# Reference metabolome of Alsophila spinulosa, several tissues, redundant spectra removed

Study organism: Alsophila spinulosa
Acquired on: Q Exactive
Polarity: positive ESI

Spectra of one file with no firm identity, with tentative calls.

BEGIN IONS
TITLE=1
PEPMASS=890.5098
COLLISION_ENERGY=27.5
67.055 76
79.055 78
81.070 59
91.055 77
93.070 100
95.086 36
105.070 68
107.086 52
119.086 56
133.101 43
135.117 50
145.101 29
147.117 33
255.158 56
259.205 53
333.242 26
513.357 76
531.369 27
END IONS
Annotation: Fragments with one fitting formula: 135.117 C10H15+, 119.086 C9H11+, 107.086 C8H11+, 105.070 C8H9+, 93.070 C7H9+, 91.055 C7H7+, 81.070 C6H9+, 79.055 C6H7+.

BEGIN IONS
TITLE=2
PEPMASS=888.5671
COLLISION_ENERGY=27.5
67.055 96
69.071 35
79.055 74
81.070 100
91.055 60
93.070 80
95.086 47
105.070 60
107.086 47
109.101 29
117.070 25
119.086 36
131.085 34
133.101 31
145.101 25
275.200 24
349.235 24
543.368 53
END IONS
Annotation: Fragments with one fitting formula: 119.086 C9H11+, 107.086 C8H11+, 105.070 C8H9+, 95.086 C7H11+, 93.070 C7H9+, 91.055 C7H7+, 81.070 C6H9+, 79.055 C6H7+.

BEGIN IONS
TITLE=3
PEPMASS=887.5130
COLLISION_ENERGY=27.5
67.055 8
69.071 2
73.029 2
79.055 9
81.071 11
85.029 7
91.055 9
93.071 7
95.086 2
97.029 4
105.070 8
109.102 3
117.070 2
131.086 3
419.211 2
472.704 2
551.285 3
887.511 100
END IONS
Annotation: Fragments with one fitting formula: 131.086 C10H11+, 117.070 C9H9+, 105.070 C8H9+, 97.029 C5H5O2+, 95.086 C7H11+.

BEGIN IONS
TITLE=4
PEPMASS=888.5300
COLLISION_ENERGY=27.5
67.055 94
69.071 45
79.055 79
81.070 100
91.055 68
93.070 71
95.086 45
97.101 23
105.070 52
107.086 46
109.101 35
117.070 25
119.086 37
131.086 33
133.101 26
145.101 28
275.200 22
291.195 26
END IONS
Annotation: Fragments with one fitting formula: 119.086 C9H11+, 107.086 C8H11+, 105.070 C8H9+, 95.086 C7H11+, 93.070 C7H9+, 91.055 C7H7+, 81.070 C6H9+, 79.055 C6H7+.

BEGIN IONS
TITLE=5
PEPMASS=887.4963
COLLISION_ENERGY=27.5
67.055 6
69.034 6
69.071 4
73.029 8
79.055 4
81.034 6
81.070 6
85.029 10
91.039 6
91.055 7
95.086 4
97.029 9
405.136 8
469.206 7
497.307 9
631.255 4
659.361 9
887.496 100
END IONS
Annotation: Ion C43H76NaO17+, likely [M+Na]+ of C43H76O17; structure open. Confidence 0.76.

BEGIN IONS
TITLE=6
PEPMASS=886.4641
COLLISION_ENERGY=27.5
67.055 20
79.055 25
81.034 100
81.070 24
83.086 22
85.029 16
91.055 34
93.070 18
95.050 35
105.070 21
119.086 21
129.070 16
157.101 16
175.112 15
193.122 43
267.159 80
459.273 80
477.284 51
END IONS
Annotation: Fragments with one fitting formula: 119.086 C9H11+, 105.070 C8H9+, 95.050 C6H7O+, 91.055 C7H7+, 83.086 C6H11+, 81.070 C6H9+, 81.034 C5H5O+, 79.055 C6H7+.

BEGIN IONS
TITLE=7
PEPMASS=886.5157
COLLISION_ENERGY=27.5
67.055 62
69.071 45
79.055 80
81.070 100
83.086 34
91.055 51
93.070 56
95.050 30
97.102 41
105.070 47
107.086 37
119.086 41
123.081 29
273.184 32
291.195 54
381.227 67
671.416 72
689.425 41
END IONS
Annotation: Ion C45H76NO16+, likely [M+NH4]+ of C45H72O16; structure open. Confidence 0.78.

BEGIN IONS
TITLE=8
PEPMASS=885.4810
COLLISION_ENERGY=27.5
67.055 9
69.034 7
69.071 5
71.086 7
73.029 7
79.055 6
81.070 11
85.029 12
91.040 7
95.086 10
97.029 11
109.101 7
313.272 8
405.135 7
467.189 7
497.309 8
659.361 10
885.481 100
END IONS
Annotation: Ion C43H74NaO17+, likely [M+Na]+ of C43H74O17; structure open. Confidence 0.78.
